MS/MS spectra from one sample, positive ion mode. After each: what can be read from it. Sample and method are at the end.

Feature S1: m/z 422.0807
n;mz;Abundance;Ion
1;140.0155;15;
2;156.0101;428;C6H6NO2S+
3;167.0689;201;C9H11O3+
4;233.0370;21;
5;235.0515;689;C11H11N2O2S+ (C7H9NO3S lost)
6;266.0706;51;C15H12N3S+ (C3H8O5S lost)
7;267.0775;461;C12H15N2O3S+ (C6H5NO2S lost)
8;422.0808;999;precursor
ID: Ion C18H20N3O5S2+, likely [M+H]+ of C18H19N3O5S2; structure open. tR 5.0 min.

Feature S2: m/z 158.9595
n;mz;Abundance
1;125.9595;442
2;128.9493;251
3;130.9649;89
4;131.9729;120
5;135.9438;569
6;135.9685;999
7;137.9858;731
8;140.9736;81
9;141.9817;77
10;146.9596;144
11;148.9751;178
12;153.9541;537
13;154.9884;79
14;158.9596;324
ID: Reads as inorganic or metal-containing ion. tR 5.0 min.

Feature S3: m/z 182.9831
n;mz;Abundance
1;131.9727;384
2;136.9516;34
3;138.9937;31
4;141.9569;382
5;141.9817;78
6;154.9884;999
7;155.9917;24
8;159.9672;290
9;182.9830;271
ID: Reads as inorganic or metal-containing ion. tR 5.0 min.

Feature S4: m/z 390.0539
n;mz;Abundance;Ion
1;148.0252;32;
2;148.0315;34;
3;148.0388;44;
4;148.0453;31;
5;156.0095;272;C6H6NO2S+
6;201.0090;48;
7;235.0507;999;C11H11N2O2S+ (C6H5NO2S lost)
8;315.0068;52;
9;390.0530;170;precursor
ID: Ion C17H16N3O4S2+, likely [M+H]+ of C17H15N3O4S2; structure open. Likely class: Benzene and substituted derivatives. tR 5.0 min.

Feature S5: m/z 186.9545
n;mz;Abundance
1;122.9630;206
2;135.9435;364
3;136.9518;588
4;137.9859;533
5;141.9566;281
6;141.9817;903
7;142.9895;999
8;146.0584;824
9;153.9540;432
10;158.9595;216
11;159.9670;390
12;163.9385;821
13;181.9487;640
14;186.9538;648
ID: Reads as inorganic or metal-containing ion. tR 5.0 min.

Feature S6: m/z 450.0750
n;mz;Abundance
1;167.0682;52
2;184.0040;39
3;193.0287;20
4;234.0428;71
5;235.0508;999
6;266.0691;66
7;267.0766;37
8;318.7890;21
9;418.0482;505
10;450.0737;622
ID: Neutral losses: CH4O to 418.0482. Tentative formulas, best first: C19H20N3O6S2+ (90% of fragment height). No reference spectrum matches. tR 5.0 min.

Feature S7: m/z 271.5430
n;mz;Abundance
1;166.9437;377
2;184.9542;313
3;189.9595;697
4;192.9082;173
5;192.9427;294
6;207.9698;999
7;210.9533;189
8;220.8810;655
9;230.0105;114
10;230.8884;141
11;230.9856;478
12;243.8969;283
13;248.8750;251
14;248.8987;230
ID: Reads as inorganic or metal-containing ion. tR 5.0 min.

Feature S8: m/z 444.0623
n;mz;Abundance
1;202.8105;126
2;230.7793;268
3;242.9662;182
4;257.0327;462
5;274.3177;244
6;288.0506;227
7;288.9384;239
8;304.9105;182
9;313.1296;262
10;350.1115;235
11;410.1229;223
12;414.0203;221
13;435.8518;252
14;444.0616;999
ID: Ion formula C18H19N3NaO5S2+; adduct and structure open. This ion alone may not settle the call. tR 5.1 min.

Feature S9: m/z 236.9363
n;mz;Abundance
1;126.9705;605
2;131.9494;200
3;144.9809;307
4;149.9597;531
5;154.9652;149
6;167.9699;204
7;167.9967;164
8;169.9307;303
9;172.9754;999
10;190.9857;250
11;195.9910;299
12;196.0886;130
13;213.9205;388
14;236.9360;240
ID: Reads as inorganic or metal-containing ion. tR 5.1 min.

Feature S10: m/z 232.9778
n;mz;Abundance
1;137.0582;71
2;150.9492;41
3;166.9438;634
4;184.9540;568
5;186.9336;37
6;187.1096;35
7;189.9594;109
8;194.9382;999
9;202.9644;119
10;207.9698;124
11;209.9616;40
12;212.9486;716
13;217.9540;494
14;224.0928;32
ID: Reads as inorganic or metal-containing ion. tR 5.1 min.

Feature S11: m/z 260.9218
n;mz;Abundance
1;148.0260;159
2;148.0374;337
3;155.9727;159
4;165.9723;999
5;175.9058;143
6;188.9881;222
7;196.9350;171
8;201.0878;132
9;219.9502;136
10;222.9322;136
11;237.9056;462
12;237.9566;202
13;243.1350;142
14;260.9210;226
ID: Reads as inorganic or metal-containing ion. tR 5.2 min.

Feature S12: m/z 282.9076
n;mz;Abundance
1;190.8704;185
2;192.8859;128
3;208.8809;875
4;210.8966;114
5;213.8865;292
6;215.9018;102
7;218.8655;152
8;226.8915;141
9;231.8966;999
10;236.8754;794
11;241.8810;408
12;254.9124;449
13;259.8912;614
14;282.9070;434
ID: Reads as inorganic or metal-containing ion. tR 5.2 min.

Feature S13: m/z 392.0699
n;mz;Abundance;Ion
1;137.0581;999;C8H9O2+
2;149.0216;312;C8H5O3+
3;150.0249;140;
4;156.0095;229;C6H6NO2S+
5;167.0317;31;
6;168.0348;20;
7;228.0992;469;C14H14NO2+ (C3H4N2O2S2 lost)
8;256.0178;88;C9H10N3O2S2+ (C8H8O2 lost)
9;292.0603;724;C14H14NO4S+ (C3H4N2S lost)
10;392.0687;202;precursor
ID: Tentatively COc1cccc(CNc2ccc(S(=O)(=O)Nc3nccs3)cc2)c1O or a related isomer (C17H17N3O4S2, [M+H]+). Likely class: Benzene and substituted derivatives. tR 5.2 min.
Ranked candidates for C17H17N3O4S2 [M+H]+: COc1cccc(CNc2ccc(S(=O)(=O)Nc3nccs3)cc2)c1O: 26%; COc1cc(CNc2ccc(S(=O)(=O)Nc3nccs3)cc2)ccc1O (in silico): 7%; something else: 67%

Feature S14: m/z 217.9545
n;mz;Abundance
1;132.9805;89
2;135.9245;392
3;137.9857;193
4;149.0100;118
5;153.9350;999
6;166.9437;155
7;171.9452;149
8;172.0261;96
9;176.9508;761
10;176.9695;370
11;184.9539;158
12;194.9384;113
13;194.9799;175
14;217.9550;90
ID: Reads as inorganic or metal-containing ion. tR 5.3 min.

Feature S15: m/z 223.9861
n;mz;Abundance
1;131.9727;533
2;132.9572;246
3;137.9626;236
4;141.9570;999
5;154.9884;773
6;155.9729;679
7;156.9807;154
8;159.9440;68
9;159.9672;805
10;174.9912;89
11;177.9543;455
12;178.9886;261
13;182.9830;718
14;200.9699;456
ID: Reads as inorganic or metal-containing ion. tR 5.3 min.

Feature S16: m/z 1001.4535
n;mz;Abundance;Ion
1;141.0167;58;C6H5O4+
2;289.1725;46;
3;405.3100;45;C29H41O+
4;451.3163;152;C30H43O3+
5;469.3259;999;C30H45O4+
6;487.3361;403;C30H47O5+
7;589.0405;51;
8;596.8768;45;
9;607.2452;44;
10;631.3768;250;C36H55O9+
11;649.3896;141;
12;700.8058;45;
13;708.7360;50;
14;825.4225;47;
ID: Tentatively CC1(C(=O)OC2OC(CO)C(O)C(O)C2O)CCC2(C)CCC3(C)C(=CC(=O)C4C5(C)CCC(OC6OC(C(=O)O)C(O)C(O)C6OC6OC(C(=O)O)C(O)C(O)C6O)C(C)(CO)C5CCC43C)C2C1 or a related isomer (C48H72O22, [M+H]+). Likely class: Prenol lipids. tR 5.4 min.
Ranked candidates for C48H72O22 [M+H]+: CC1(C(=O)OC2OC(CO)C(O)C(O)C2O)CCC2(C)CCC3(C)C(=CC(=O)C4C5(C)CCC(OC6OC(C(=O)O)C(O)C(O)C6OC6OC(C(=O)O)C(O)C(O)C6O)C(C)(CO)C5CCC43C)C2C1: 16%; something else: 84%

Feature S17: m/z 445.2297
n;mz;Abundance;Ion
1;137.0581;610;C8H9O2+
2;201.0886;138;C13H13O2+
3;219.0989;32;
4;246.1095;999;C14H16NO3+ (C10H17NO3 lost)
5;247.0935;401;C14H15O4+ (C10H18N2O2 lost)
6;264.1199;226;C14H18NO4+ (C10H15NO2 lost)
7;400.1708;65;C22H26NO6+ (C2H7N lost)
ID: Best ion formula, uncertain: C24H33N2O6+. tR 5.4 min.

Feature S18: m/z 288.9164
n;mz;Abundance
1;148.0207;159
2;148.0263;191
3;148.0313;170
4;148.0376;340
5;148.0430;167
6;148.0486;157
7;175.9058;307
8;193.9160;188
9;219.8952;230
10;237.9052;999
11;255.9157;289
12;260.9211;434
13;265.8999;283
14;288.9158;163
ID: Reads as inorganic or metal-containing ion. tR 5.5 min.

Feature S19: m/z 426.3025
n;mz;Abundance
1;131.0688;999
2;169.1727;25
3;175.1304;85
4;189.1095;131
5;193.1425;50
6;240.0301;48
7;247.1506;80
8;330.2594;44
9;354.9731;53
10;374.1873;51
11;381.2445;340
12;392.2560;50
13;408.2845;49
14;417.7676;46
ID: Neutral losses: C2H7N to 381.2445. Tentative formulas, best first: C20H44NO8+ (55% of fragment height). Under C20H44NO8+: assigned ions: 381.2445 C18H37O8+, 330.2594 C18H36NO4+, 189.1095 C9H17O4+, 175.1304 C9H19O3+, 131.0688 C6H11O3+. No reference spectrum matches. tR 5.5 min.

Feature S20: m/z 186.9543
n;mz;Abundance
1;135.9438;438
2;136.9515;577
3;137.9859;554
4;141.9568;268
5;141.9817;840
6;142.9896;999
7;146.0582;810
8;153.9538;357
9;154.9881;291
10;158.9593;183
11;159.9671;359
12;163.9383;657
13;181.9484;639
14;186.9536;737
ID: Reads as inorganic or metal-containing ion. tR 5.6 min.

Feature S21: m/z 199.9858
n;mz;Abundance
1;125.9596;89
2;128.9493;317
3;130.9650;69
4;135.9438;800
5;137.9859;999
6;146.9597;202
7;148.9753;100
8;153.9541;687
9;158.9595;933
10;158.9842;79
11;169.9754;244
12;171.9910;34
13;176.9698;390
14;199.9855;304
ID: Reads as inorganic or metal-containing ion. tR 5.7 min.

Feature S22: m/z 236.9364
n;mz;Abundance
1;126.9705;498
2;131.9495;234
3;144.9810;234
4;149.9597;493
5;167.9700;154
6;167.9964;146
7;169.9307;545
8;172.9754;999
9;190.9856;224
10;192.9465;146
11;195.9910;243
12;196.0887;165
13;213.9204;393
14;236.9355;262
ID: Reads as inorganic or metal-containing ion. tR 5.8 min.

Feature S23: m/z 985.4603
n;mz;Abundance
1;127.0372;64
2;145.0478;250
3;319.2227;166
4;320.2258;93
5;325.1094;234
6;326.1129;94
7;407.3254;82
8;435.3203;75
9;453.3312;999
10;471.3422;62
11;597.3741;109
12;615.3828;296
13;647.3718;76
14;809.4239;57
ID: Formula: undetermined. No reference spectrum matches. tR 5.8 min.

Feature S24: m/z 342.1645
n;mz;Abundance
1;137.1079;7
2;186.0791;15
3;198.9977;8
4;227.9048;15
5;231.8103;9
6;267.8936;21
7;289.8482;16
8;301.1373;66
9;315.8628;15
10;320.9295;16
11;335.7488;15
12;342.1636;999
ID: Ion formula C18H25NNaO4+; adduct and structure open. This ion alone may not settle the call. tR 5.8 min.

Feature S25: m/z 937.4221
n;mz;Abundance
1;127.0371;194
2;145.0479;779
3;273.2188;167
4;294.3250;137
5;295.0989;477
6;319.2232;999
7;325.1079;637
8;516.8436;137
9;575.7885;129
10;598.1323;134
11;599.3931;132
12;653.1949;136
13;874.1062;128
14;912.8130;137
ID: Formula: undetermined. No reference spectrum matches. tR 5.8 min.

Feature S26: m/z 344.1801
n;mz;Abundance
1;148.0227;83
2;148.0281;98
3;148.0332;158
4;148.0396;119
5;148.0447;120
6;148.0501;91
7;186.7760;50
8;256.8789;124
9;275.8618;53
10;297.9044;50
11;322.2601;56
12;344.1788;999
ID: Ion formula C18H27NNaO4+; adduct and structure open. This ion alone may not settle the call. tR 6.0 min.

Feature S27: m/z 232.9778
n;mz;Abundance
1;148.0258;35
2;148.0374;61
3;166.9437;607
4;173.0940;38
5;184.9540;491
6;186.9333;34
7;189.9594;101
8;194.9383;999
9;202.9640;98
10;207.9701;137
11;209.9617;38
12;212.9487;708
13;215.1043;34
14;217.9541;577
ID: Reads as inorganic or metal-containing ion. tR 6.1 min.

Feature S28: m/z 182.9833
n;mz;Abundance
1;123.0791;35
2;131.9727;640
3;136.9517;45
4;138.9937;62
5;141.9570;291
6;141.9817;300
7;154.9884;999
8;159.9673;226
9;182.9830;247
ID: Reads as inorganic or metal-containing ion. tR 6.1 min.

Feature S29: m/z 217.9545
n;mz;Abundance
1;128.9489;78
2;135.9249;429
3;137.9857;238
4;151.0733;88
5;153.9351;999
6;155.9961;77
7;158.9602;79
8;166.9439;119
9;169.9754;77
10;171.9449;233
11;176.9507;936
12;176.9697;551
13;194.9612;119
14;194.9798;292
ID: Reads as inorganic or metal-containing ion. tR 6.1 min.

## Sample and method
Acquired on: Orbitrap Fusion
Preparation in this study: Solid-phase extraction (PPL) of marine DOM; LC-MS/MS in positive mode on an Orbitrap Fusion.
Sample metadata: method: positive mode MS2, Orbitrap Fusion; run type: pooled QC
Title: DOM Interlab-LCMS 2021 - lab20
